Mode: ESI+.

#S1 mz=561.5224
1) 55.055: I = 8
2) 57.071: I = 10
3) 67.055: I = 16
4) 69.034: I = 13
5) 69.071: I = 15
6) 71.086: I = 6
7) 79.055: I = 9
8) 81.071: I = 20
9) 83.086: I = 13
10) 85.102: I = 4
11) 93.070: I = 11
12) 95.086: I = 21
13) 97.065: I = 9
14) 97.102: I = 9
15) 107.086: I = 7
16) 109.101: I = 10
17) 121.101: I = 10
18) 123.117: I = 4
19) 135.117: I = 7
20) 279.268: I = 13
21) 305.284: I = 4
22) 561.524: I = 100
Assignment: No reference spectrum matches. Tentative formulas, best first: C37H69O3+ (score 0.89, explains 91%). The first would be C37H68O3 as [M+H]+. If C37H69O3+: peaks explained: 135.117 C10H15+, 123.117 C9H15+, 121.101 C9H13+, 109.101 C8H13+, 107.086 C8H11+, 97.102 C7H13+, 97.065 C6H9O+, 95.086 C7H11+, 93.070 C7H9+, 85.102 C6H13+, 83.086 C6H11+, 81.071 C6H9+, 79.055 C6H7+, 71.086 C5H11+, 69.071 C5H9+, 69.034 C4H5O+, 67.055 C5H7+, 57.071 C4H9+, 55.055 C4H7+. It comes off at 18.9 min.

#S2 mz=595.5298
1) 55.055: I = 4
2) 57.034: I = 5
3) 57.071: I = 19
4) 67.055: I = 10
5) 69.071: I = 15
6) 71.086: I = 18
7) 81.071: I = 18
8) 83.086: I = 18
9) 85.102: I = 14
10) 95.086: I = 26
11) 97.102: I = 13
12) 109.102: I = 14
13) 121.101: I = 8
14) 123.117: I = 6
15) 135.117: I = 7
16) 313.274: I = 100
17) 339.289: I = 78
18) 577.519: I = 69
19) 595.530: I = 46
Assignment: Best ion formula, uncertain: C37H71O5+. It comes off at 18.7 min.
Peak assignments: 595.530 precursor | 577.519 C37H69O4+ (loss of H2O) | 339.289 C21H39O3+ | 313.274 C19H37O3+ | 135.117 C10H15+ | 123.117 C9H15+ | 121.101 C9H13+ | 109.102 C8H13+ | 97.102 C7H13+ | 95.086 C7H11+ | 85.102 C6H13+ | 83.086 C6H11+ | 81.071 C6H9+ | 71.086 C5H11+ | 69.071 C5H9+ | 67.055 C5H7+ | 57.071 C4H9+ | 57.034 C3H5O+ | 55.055 C4H7+

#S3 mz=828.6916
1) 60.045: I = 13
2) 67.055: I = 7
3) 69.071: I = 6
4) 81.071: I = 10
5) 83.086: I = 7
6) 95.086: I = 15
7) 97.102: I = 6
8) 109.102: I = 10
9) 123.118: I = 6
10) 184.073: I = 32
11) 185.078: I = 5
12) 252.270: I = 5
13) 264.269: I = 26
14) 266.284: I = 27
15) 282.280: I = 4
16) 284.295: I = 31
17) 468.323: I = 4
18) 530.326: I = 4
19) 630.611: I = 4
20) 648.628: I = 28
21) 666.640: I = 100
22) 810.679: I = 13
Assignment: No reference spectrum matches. No formula scored well. Neutral losses: C6H10O5 to 666.640. Small ions: 123.118 C9H15+, 109.102 C8H13+, 97.102 C7H13+, 95.086 C7H11+, 83.086 C6H11+, 81.071 C6H9+, 69.071 C5H9+, 67.055 C5H7+, 60.045 C2H6NO+. It comes off at 18.7 min.

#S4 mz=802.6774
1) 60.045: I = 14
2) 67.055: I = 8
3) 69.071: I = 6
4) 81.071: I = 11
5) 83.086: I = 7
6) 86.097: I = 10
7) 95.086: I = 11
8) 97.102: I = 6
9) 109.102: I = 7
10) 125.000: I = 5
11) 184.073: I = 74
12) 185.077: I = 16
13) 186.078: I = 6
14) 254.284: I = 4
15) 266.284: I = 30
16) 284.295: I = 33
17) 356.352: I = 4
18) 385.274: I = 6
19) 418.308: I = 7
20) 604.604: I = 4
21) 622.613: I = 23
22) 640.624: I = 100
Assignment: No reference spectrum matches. No formula scored well. Small ions: 109.102 C8H13+, 97.102 C7H13+, 95.086 C7H11+, 86.097 C5H12N+, 83.086 C6H11+, 81.071 C6H9+, 69.071 C5H9+, 67.055 C5H7+, 60.045 C2H6NO+. It comes off at 18.7 min.

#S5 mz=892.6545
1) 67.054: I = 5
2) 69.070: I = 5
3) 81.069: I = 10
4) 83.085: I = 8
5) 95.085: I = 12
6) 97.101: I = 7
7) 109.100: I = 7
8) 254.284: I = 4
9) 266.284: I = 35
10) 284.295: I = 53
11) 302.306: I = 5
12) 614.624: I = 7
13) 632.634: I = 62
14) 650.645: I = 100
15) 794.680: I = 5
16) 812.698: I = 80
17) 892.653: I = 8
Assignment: Likely the lipid SHexCer 42:1;O2 (C48H93NO11S, [M+H]+). It comes off at 18.8 min.
Peak assignments: 892.653 precursor | 812.698 C48H94NO8+ (loss of SO3) | 650.645 C42H84NO3+ | 632.634 C42H82NO2+ | 614.624 C42H80NO+ | 302.306 C18H40NO2+ | 284.295 C18H38NO+ | 266.284 C18H36N+ | 83.085 C6H11+ | 81.069 C6H9+ | 69.070 C5H9+ | 67.054 C5H7+

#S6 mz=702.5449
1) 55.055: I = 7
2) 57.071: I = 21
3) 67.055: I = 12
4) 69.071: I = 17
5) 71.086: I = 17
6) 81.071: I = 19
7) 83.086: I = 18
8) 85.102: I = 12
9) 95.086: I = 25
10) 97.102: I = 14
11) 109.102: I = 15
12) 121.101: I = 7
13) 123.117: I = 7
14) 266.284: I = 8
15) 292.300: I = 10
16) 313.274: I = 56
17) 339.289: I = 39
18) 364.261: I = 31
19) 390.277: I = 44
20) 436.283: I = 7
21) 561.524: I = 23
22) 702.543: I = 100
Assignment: The ion is C39H77NO7P+. Class: Glycerophospholipids. It comes off at 18.8 min.
Peak assignments: 702.543 precursor | 561.524 C37H69O3+ | 436.283 C21H43NO6P+ | 364.261 C22H36O4+• | 339.289 C21H39O3+ | 292.300 C20H38N+ | 266.284 C18H36N+ | 123.117 C9H15+ | 121.101 C9H13+ | 109.102 C8H13+ | 97.102 C7H13+ | 95.086 C7H11+ | 85.102 C6H13+ | 83.086 C6H11+ | 81.071 C6H9+ | 71.086 C5H11+ | 69.071 C5H9+ | 67.055 C5H7+ | 57.071 C4H9+ | 55.055 C4H7+

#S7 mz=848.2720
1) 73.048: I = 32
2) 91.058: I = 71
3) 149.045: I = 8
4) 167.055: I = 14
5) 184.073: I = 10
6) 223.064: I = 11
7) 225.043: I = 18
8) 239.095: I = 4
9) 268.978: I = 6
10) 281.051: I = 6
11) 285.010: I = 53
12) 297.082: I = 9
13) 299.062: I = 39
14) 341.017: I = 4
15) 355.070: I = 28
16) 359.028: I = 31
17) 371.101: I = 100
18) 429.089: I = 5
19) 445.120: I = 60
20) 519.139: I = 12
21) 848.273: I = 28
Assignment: Likely siloxane background ion. It comes off at 18.7 min.

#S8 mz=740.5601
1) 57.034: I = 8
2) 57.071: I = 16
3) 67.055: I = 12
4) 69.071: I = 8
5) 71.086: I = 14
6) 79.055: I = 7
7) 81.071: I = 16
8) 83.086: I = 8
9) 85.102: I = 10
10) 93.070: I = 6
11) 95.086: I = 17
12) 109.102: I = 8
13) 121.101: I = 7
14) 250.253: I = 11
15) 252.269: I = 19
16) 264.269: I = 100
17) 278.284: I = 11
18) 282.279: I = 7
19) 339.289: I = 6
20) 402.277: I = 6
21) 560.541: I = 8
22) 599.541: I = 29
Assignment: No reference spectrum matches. Tentative formulas, best first: C49H74NO4+ (score 0.46, explains 90%); C42H79NO7P+ (score 0.44, explains 90%). Small ions: 121.101 C9H13+, 109.102 C8H13+, 95.086 C7H11+, 93.070 C7H9+, 85.102 C6H13+, 83.086 C6H11+, 81.071 C6H9+, 79.055 C6H7+, 71.086 C5H11+, 69.071 C5H9+, 67.055 C5H7+, 57.071 C4H9+, 57.034 C3H5O+. It comes off at 18.7 min.

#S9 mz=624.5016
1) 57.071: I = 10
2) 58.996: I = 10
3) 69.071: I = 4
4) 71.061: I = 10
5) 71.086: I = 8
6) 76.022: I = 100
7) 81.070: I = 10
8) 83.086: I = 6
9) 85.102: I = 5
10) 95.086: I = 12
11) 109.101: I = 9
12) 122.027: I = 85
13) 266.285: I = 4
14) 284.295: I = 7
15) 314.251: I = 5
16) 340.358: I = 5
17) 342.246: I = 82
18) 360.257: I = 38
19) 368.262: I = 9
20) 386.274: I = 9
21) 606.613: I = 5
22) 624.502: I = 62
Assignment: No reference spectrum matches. Tentative formulas, best first: C37H70NO4S+ (score 0.71, explains 78%). If C37H70NO4S+: assigned ions: 386.274 C21H40NO3S+, 342.246 C19H36NO2S+, 340.358 C22H46NO+, 314.251 C18H36NOS+, 284.295 C18H38NO+, 266.285 C18H36N+, 109.101 C8H13+, 95.086 C7H11+, 85.102 C6H13+, 83.086 C6H11+, 81.070 C6H9+, 71.086 C5H11+, 69.071 C5H9+, 58.996 C2H3S+, 57.071 C4H9+. It comes off at 18.8 min.

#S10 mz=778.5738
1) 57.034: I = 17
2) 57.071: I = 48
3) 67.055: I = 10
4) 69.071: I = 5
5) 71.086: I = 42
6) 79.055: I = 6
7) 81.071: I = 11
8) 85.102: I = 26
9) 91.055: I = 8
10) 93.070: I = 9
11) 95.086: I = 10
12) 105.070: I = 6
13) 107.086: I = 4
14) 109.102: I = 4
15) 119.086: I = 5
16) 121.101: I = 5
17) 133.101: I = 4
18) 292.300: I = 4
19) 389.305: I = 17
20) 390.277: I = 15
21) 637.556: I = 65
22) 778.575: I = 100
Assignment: The ion is C45H81NO7P+. Class: Glycerophospholipids. It comes off at 18.9 min.
Peak assignments: 778.575 precursor | 390.277 C20H41NO4P+ | 389.305 C25H41O3+ | 133.101 C10H13+ | 121.101 C9H13+ | 119.086 C9H11+ | 109.102 C8H13+ | 107.086 C8H11+ | 105.070 C8H9+ | 95.086 C7H11+ | 93.070 C7H9+ | 91.055 C7H7+ | 85.102 C6H13+ | 81.071 C6H9+ | 79.055 C6H7+ | 71.086 C5H11+ | 69.071 C5H9+ | 67.055 C5H7+ | 57.071 C4H9+ | 57.034 C3H5O+

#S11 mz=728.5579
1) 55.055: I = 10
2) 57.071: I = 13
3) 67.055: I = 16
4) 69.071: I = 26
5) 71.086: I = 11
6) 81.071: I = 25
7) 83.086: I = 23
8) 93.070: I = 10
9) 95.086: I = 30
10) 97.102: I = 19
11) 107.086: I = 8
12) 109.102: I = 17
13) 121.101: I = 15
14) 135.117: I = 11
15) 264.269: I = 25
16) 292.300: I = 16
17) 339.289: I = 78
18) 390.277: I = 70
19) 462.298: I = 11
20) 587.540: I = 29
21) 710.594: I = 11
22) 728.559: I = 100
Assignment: C41H79NO7P+; most likely C41H78NO7P as [M+H]+. No structure assigned. Class: Glycerophospholipids. It comes off at 18.9 min.
Peak assignments: 728.559 precursor | 390.277 C24H38O4+• | 264.269 C18H34N+ | 135.117 C10H15+ | 121.101 C9H13+ | 109.102 C8H13+ | 107.086 C8H11+ | 97.102 C7H13+ | 95.086 C7H11+ | 93.070 C7H9+ | 83.086 C6H11+ | 81.071 C6H9+ | 71.086 C5H11+ | 69.071 C5H9+ | 67.055 C5H7+ | 57.071 C4H9+ | 55.055 C4H7+

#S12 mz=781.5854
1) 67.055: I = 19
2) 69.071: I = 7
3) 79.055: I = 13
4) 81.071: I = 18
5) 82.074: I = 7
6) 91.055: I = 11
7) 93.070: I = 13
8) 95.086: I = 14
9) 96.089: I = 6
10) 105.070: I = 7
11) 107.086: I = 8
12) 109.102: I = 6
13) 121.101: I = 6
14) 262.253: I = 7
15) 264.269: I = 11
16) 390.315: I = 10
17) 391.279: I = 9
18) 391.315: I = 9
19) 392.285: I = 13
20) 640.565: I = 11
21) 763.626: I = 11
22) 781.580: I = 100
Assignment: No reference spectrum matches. No formula scored well. Small ions: 121.101 C9H13+, 109.102 C8H13+, 107.086 C8H11+, 105.070 C8H9+, 95.086 C7H11+, 93.070 C7H9+, 91.055 C7H7+, 81.071 C6H9+, 79.055 C6H7+, 69.071 C5H9+, 67.055 C5H7+. Possible markers: 91.055 (benzyl or tropylium). It comes off at 18.7 min.

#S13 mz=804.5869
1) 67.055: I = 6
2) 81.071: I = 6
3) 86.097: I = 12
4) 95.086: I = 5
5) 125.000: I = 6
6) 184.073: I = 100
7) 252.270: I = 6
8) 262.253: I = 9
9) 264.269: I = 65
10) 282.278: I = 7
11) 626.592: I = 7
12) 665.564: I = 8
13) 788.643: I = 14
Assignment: The ion is C47H83NO7P+. Class: Glycerophospholipids. This scan alone may not settle the call. It comes off at 18.9 min.
Peak assignments: 665.564 C41H78O4P+ | 626.592 C42H76NO2+ | 264.269 C18H34N+ | 252.270 C17H34N+ | 125.000 C2H6O4P+ | 95.086 C7H11+ | 86.097 C5H12N+ | 81.071 C6H9+ | 67.055 C5H7+

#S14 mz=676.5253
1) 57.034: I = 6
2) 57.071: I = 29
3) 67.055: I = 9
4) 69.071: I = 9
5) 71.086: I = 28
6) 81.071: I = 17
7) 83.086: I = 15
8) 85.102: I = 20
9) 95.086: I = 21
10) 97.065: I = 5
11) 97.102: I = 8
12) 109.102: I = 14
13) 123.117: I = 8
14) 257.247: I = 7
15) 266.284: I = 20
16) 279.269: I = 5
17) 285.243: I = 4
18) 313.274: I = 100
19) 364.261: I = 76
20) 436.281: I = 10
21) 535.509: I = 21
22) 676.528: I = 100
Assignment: The ion is C37H75NO7P+. Class: Glycerophospholipids. It comes off at 18.8 min.
Peak assignments: 676.528 precursor | 535.509 C35H67O3+ | 364.261 C22H36O4+• | 285.243 C17H33O3+ | 279.269 C19H35O+ | 266.284 C18H36N+ | 123.117 C9H15+ | 109.102 C8H13+ | 97.102 C7H13+ | 97.065 C6H9O+ | 95.086 C7H11+ | 85.102 C6H13+ | 83.086 C6H11+ | 81.071 C6H9+ | 71.086 C5H11+ | 69.071 C5H9+ | 67.055 C5H7+ | 57.071 C4H9+ | 57.034 C3H5O+

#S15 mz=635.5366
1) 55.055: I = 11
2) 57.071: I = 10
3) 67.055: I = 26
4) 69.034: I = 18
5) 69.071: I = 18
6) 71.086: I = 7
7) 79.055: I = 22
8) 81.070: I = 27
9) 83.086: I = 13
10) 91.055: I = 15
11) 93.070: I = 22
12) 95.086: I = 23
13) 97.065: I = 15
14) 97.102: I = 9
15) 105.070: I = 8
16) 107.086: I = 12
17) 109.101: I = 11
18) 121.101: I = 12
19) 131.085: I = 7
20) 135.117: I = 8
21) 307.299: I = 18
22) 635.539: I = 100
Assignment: Best ion formula, uncertain: C43H71O3+. It comes off at 18.7 min.
Peak assignments: 635.539 precursor | 135.117 C10H15+ | 131.085 C10H11+ | 121.101 C9H13+ | 109.101 C8H13+ | 107.086 C8H11+ | 105.070 C8H9+ | 97.102 C7H13+ | 97.065 C6H9O+ | 95.086 C7H11+ | 93.070 C7H9+ | 91.055 C7H7+ | 83.086 C6H11+ | 81.070 C6H9+ | 79.055 C6H7+ | 71.086 C5H11+ | 69.071 C5H9+ | 69.034 C4H5O+ | 67.055 C5H7+ | 57.071 C4H9+ | 55.055 C4H7+

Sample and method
Source: Mus musculus
Acquired on: Q Exactive
Preparation in this study: Mouse whole brain chloroform lipid extract diluted 3x; reverse phase LC, Q Exactive, positive electrospray, MS/MS with inclusion list at several collision energies.
Extract: chloroform lipid extract, 3x diluted
Method: reverse phase LC, Q Exactive, positive mode
Material: whole brain
Genotype: wild type
Project: MetaboLights MTBLS378 - GNPS FDR-controlled metabolite annotation for high-resolution imaging mass spectrometry imaging MS (LC-MS assay)
Keywords: GNPS Metabolomics MetaboLights
